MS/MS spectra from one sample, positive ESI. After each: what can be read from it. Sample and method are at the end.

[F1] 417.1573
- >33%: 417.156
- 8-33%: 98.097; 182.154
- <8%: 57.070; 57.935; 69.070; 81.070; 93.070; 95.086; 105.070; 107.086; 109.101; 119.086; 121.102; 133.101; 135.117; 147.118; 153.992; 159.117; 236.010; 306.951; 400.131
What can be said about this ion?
Small ions: 107.086 C8H11+, 98.097 C6H12N+, 95.086 C7H11+, 81.070 C6H9+. RT 415 s.

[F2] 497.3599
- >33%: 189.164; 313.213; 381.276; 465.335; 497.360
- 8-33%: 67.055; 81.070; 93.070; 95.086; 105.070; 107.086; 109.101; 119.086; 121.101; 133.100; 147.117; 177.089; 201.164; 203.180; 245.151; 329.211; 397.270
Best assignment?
Small ions: 147.117 C11H15+, 119.086 C9H11+, 109.101 C8H13+, 107.086 C8H11+, 105.070 C8H9+, 95.086 C7H11+, 93.070 C7H9+, 81.070 C6H9+, 67.055 C5H7+. RT 416 s.

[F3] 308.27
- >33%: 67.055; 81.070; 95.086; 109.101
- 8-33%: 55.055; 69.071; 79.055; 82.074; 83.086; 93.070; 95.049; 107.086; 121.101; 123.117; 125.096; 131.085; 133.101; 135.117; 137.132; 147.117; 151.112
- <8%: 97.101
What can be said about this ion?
Small ions: 151.112 C10H15O+, 147.117 C11H15+, 137.132 C10H17+, 125.096 C8H13O+, 123.117 C9H15+, 109.101 C8H13+, 107.086 C8H11+, 97.101 C7H13+, 95.086 C7H11+, 95.049 C6H7O+, 93.070 C7H9+, 83.086 C6H11+, 81.070 C6H9+, 79.055 C6H7+. RT 416 s.

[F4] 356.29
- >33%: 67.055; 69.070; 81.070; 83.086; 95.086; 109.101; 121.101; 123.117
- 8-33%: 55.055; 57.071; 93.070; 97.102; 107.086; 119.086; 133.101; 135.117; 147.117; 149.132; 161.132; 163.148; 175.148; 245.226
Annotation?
Small ions: 163.148 C12H19+, 149.132 C11H17+, 147.117 C11H15+, 123.117 C9H15+, 119.086 C9H11+, 109.101 C8H13+, 107.086 C8H11+, 97.102 C7H13+, 95.086 C7H11+, 93.070 C7H9+, 83.086 C6H11+, 81.070 C6H9+, 69.070 C5H9+, 67.055 C5H7+, 55.055 C4H7+. RT 420 s.

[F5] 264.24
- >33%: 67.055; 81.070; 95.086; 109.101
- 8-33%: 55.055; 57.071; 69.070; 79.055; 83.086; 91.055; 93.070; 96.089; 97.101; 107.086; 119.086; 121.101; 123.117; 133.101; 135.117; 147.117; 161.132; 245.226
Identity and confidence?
The ion is C18H31O+. The selected precursor is its M+1 isotope peak. RT 420 s.

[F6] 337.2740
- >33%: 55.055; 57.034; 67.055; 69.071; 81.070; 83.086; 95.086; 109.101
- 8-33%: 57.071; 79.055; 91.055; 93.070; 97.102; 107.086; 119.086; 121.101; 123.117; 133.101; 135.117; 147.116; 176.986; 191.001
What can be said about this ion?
Small ions: 123.117 C9H15+, 119.086 C9H11+, 109.101 C8H13+, 107.086 C8H11+, 97.102 C7H13+, 95.086 C7H11+, 93.070 C7H9+, 91.055 C7H7+, 83.086 C6H11+, 81.070 C6H9+, 79.055 C6H7+, 69.071 C5H9+, 67.055 C5H7+. RT 423 s.

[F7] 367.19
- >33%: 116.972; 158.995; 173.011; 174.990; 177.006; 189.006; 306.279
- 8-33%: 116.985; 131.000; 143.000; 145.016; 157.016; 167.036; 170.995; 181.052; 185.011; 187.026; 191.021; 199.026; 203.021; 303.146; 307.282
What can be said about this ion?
Not annotated. RT 423 s.

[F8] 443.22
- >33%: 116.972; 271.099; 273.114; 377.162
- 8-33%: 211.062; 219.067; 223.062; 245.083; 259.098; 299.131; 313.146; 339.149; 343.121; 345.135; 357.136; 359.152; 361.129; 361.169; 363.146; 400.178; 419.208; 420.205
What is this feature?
Not annotated. RT 423 s.

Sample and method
Species: Euphorbiaceae
MS platform: Q-Exactive Plus
Study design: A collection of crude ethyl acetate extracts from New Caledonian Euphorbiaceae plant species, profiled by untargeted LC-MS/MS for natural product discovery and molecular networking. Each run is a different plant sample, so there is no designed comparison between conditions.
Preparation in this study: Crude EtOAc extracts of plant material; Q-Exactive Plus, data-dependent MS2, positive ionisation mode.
Extract: ethyl acetate
Setting: New Caledonia
Material: plant crude extract
Method: Q-Exactive Plus, ddMS2, positive mode
Dataset: New Caledonian Euphorbiaceae part1
Tags: euphorbiaceae, new-caledonia
